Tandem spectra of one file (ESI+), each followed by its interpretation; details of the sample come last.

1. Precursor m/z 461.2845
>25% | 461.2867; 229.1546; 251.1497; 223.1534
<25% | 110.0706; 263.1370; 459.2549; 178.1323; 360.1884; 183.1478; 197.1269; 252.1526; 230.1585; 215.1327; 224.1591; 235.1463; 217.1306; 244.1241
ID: Ranked ion formulas (unconfirmed): C22H41N2O8+ 0.17. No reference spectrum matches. tR 160 s.

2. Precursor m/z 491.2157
>25% | 229.1526 [C11H21N2O3+]; 182.0424; 491.2159 [C20H35N4O8S+ (precursor)]; 263.0709
<25% | 244.1309; 488.2825; 489.2765; 230.1558; 171.0750 [C7H11N2O3+]; 203.1022 [C8H15N2O4+]; 147.0771 [C5H11N2O3+]; 261.0923; 245.0735; 445.2086 [C19H33N4O6S+ (loss of CH2O2)]; 230.1118 [C9H16N3O4+]; 260.1562; 183.1151 [C14H15+]
ID: C20H35N4O8S+; most likely C20H34N4O8S as [M+H]+. No structure assigned. (p = 0.89). tR 95 s.
Ranked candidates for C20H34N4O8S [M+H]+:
  0.06 CC(C)CC(NC(=O)C1CCCN1C(=O)C(CC(=O)O)NC(=O)C(N)CCS(C)=O)C(=O)O (in silico)
  0.05 CCC(C)C(NC(=O)C1CCCN1C(=O)C(CCS(C)=O)NC(=O)C(N)CC(=O)O)C(=O)O (in silico)
  0.89 other

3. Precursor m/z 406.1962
>25% | 406.1907 [C18H29N3NaO6+ (precursor)]
<25% | 307.1224 [C13H20N2NaO5+ (loss of C5H9NO)]; 229.1650 [C13H22N2Na+ (loss of C5H7NO6)]; 185.1663 [C10H21N2O+]; 404.2131; 362.2488; 230.1554 [C15H20NO+ (loss of C3H9N2NaO5)]; 215.0843; 230.1324; 328.1784 [C16H26NO6+ (loss of C2H3N2Na)]; 245.1179 [C15H17O3+ (loss of C3H12N3NaO3)]; 286.1683; 101.0687; 374.1645 [C17H25N3NaO5+ (loss of CH4O)]; 193.0562 [C7H10N2NaO3+]; 305.1461; 167.0847; 361.2094
ID: C18H29N3NaO6+; most likely C18H29N3O6 as [M+Na]+. No structure assigned. This ion alone may not settle the call. (p = 0.86). tR 219 s.

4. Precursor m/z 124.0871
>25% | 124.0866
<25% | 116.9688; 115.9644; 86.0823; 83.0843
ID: Ion formula probably C6H10N3+. A better scan would help confirm this. tR 417 s.

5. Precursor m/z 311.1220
>25% | 311.1201 [C14H19N2O6+ (precursor)]; 182.0796 [C9H12NO3+ (loss of C5H7NO3)]; 165.0546 [C9H9O3+ (loss of C5H10N2O3)]; 136.0745 [C8H10NO+ (loss of C6H9NO5)]
<25% | 309.1764; 183.0804; 196.1137; 294.0991 [C14H16NO6+ (loss of NH3)]; 86.0950 [C5H12N+]; 195.1120 [C10H15N2O2+ (loss of C4H4O4)]; 202.0792; 215.1399; 248.0946; 197.1260 [C10H17N2O2+ (loss of C4H2O4)]; 147.1105; 148.0481; 123.0453 [C7H7O2+ (loss of C7H12N2O4)]; 166.0522
ID: [M+H]+ of C14H18N2O6; probably Glutamyltyrosine, NC(CCC(=O)NC(Cc1ccc(O)cc1)C(=O)O)C(=O)O or a near isomer. Class: Carboxylic acids and derivatives. (p = 0.75). tR 47 s.
Ranked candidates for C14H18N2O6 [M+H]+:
  0.43 Glutamyltyrosine, NC(CCC(=O)NC(Cc1ccc(O)cc1)C(=O)O)C(=O)O
  0.08 alpha-Glutamyl-Tyrosine, NC(CCC(=O)O)C(=O)NC(Cc1ccc(O)cc1)C(=O)O
  0.04 NC(CCC(=O)NC(Cc1cccc(O)c1)C(=O)O)C(=O)O (in silico)
  0.45 other

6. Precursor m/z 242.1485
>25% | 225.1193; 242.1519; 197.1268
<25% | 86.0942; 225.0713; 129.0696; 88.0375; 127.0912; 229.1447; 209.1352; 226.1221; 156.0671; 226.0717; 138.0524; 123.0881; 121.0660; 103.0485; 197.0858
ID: Ion formula probably C11H20N3O3+. A better scan would help confirm this. tR 88 s.

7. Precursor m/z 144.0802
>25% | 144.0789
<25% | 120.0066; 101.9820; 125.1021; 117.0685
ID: Ion formula probably C10H10N+. This ion alone may not settle the call. tR 85 s.

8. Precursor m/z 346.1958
>25% | 215.1029 [C9H15N2O4+ (loss of C6H13NO2)]; 201.1226 [C9H17N2O3+ (loss of C6H11NO3)]; 171.1131 [C8H15N2O2+ (loss of C7H13NO4)]; 187.1028; 129.1023 [C6H13N2O+]; 346.1953 [C15H28N3O6+ (precursor)]; 229.1201; 247.1311; 244.1640 [C11H22N3O3+ (loss of C4H6O3)]; 110.0712 [C5H8N3+]; 226.1196 [C10H16N3O3+ (loss of C5H12O3)]; 185.1633 [C10H21N2O+ (loss of C5H7NO5)]
<25% | 217.0800 [C8H13N2O5+ (loss of C7H15NO)]; 156.0791 [C11H10N+ (loss of C4H18N2O6)]; 173.1273 [C8H17N2O2+ (loss of C7H11NO4)]; 143.1105; 183.1479 [C10H19N2O+ (loss of C5H9NO5)]; 132.0901
ID: C15H28N3O6+; most likely C15H27N3O6 as [M+H]+. No structure assigned. A better scan would help confirm this. (p = 0.87). tR 137 s.
Ranked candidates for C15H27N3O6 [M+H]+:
  0.07 Val-Asp-Leu, CC(C)CC(NC(=O)C(CC(=O)O)NC(=O)C(N)C(C)C)C(=O)O
  0.06 Val-Asp-Ile, CCC(C)C(NC(=O)C(CC(=O)O)NC(=O)C(N)C(C)C)C(=O)O
  0.87 other

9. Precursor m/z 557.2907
>25% | 360.1933; 295.1624; 361.1589; 361.1914
<25% | 263.1366; 245.1168 [C15H17O3+]; 165.0651 [C8H9N2O2+]; 170.1234; 110.0755; 243.1357; 229.1484; 206.0912 [C10H12N3O2+]; 286.1165 [C15H16N3O3+]; 476.7156; 255.1524 [C9H23N2O6+]; 546.9773; 175.1027; 326.1790
ID: Ion formula probably C29H41N4O7+. A better scan would help confirm this. (p = 0.68). tR 273 s.

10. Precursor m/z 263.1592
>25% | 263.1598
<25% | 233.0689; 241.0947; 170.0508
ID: Ion formula probably C14H24NaO3+. This ion alone may not settle the call. tR 287 s.

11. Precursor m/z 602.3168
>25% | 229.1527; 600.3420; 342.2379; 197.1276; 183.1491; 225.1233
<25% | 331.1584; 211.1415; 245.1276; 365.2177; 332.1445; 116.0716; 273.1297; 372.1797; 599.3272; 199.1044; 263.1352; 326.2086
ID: Fragments with one fitting formula: 116.0716 C5H10NO2+. No formula scored well. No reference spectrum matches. tR 201 s.

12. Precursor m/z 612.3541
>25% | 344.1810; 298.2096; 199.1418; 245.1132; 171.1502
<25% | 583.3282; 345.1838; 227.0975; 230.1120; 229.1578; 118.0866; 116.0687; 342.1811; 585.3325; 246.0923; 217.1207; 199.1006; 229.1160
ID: Fragments with one fitting formula: 118.0866 C5H12NO2+, 116.0687 C5H10NO2+. No formula scored well. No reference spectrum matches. tR 226 s.

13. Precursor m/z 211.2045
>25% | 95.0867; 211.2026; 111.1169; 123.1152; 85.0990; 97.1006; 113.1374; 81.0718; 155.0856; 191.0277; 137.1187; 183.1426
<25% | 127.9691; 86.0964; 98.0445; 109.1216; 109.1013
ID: Fragments with one fitting formula: 111.1169 C8H15+, 97.1006 C7H13+, 95.0867 C7H11+. No formula scored well. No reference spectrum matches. tR 421 s.

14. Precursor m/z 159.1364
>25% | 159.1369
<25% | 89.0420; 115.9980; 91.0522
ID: Composition C9H19O2+; not identified further. A better scan would help confirm this. tR 306 s.

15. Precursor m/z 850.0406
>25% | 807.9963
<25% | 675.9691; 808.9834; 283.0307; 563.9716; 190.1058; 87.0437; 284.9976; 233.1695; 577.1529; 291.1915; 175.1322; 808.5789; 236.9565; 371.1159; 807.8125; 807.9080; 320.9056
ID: Precursor loses C3H6 to 807.9963. Fragments with one fitting formula: 87.0437 C4H7O2+. No formula scored well. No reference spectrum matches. tR 562 s.

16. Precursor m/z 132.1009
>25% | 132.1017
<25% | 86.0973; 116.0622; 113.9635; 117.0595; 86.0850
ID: C6H14NO2+; most likely C6H13NO2 as [M+H]+. No structure assigned. tR 76 s.

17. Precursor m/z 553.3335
>25% | 553.3296 [C26H45N6O7+ (precursor)]; 229.1540 [C11H21N2O3+]
<25% | 212.1044; 245.1133; 309.1455 [C15H21N2O5+]; 440.2505; 167.0829 [C8H11N2O2+]; 325.1843; 229.1185; 183.1502 [C10H19N2O+]; 211.1467 [C16H19+]; 441.2705 [C21H37N4O6+ (loss of C5H8N2O)]; 343.1915; 244.1207 [C12H14N5O+]; 230.1574; 230.1130 [C9H16N3O4+]; 264.1358; 267.1353
ID: C26H45N6O7+; most likely C26H44N6O7 as [M+H]+. No structure assigned. A better scan would help confirm this. (p = 0.90). tR 164 s.

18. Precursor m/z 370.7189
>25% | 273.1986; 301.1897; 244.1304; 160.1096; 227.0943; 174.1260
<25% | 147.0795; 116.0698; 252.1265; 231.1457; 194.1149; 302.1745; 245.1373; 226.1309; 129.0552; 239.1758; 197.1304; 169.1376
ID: Fragments with one fitting formula: 116.0698 C5H10NO2+. No formula scored well. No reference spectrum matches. tR 230 s.

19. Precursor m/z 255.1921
>25% | 255.1938 [C15H27O3+ (precursor)]; 237.1847 [C15H25O2+ (loss of H2O)]; 238.1929; 219.1829
<25% | 219.1584; 197.1263; 242.1059; 231.0444; 192.1848; 251.1161; 201.9903
ID: Ion formula probably C15H27O3+. A better scan would help confirm this. (p = 0.85). tR 312 s.
Ranked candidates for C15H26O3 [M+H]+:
  0.29 5-hydroxyculmorin, CC1(C)C(O)CCC2(C)C3C(O)CC2(C)C(O)C31
  0.71 other

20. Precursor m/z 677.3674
>25% | 677.3620 [C36H49N6O7+ (precursor)]; 376.2209; 183.1474; 244.1311; 211.1448 [C11H19N2O2+]
<25% | 229.1543 [C11H21N2O3+]; 302.1504; 377.2283; 245.1228; 284.1352 [C11H18N5O4+]; 399.2040; 325.1370; 212.1200; 279.1707; 184.1449 [C9H18N3O+]; 325.1997; 230.1539 [C15H20NO+]; 230.1073
ID: C36H49N6O7+; most likely C36H48N6O7 as [M+H]+. No structure assigned. A better scan would help confirm this. (p = 0.85). tR 222 s.

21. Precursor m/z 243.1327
>25% | 243.1332 [C11H19N2O4+ (precursor)]; 225.1250 [C11H17N2O3+ (loss of H2O)]; 197.1258
<25% | 198.1293; 217.1297; 130.0460; 183.1494; 228.1838; 181.1229; 132.1005 [C6H14NO2+ (loss of C5H5NO2)]; 86.0982 [C5H12N+ (loss of C6H7NO4)]; 102.0496; 185.1011; 106.0496 [C3H8NO3+ (loss of C8H11NO)]; 214.1178; 103.9739; 226.1037; 84.0494
ID: C11H19N2O4+; most likely C11H18N2O4 as [M+H]+. No structure assigned. (p = 0.82). tR 131 s.

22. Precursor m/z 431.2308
>25% | 431.2332 [C19H35N4O5S+ (precursor)]
<25% | 244.1641 [C11H22N3O3+ (loss of C8H13NO2S)]; 243.1311 [C11H19N2O4+ (loss of C8H16N2OS)]; 183.1477 [C10H19N2O+]; 104.0532 [C4H10NS+]; 211.1441 [C11H19N2O2+]; 300.1906 [C14H26N3O4+ (loss of C5H9NOS)]; 342.1806 [C16H28N3O3S+ (loss of C3H7NO2)]; 203.1355; 229.1013; 310.1658; 205.0823 [C7H13N2O5+]; 219.1333 [C9H19N2O4+]; 429.2699; 86.0977 [C5H12N+]; 245.1675; 340.1552 [C17H26NO4S+ (loss of C2H9N3O)]; 201.1063 [C9H17N2OS+]
ID: Ion formula probably C19H35N4O5S+. A better scan would help confirm this. (p = 0.70). tR 141 s.
Ranked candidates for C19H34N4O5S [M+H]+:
  0.07 CCC(C)C(NC(=O)C(C)N)C(=O)N1CCCC1C(=O)NC(CCSC)C(=O)O
  0.03 CSCCC(NC(=O)C1CCCN1C(=O)C(CC(C)C)NC(=O)C(C)N)C(=O)O
  0.90 other

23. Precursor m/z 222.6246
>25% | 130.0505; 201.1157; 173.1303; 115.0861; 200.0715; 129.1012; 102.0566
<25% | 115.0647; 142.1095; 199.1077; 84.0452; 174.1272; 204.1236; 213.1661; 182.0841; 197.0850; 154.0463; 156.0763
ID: No formula scored well. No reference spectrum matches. tR 75 s.

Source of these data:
Source: Staphylococcus epidermidis
Acquired on: maXis
Preparation in this study: Cultures in Tryptic Soy Broth, freeze-thawed to lyse cells, supernatant cleaned with Phree phospholipid removal plate using methanol, dried, resuspended in methanol with internal standard; LC-MS/MS on maXis qTOF.
Material: bacterial culture supernatant extract
Setting: healthy human skin isolate
Extract: methanol
Medium: Tryptic Soy Broth
Dataset: Staphylococcus healthy skin isolates
Repository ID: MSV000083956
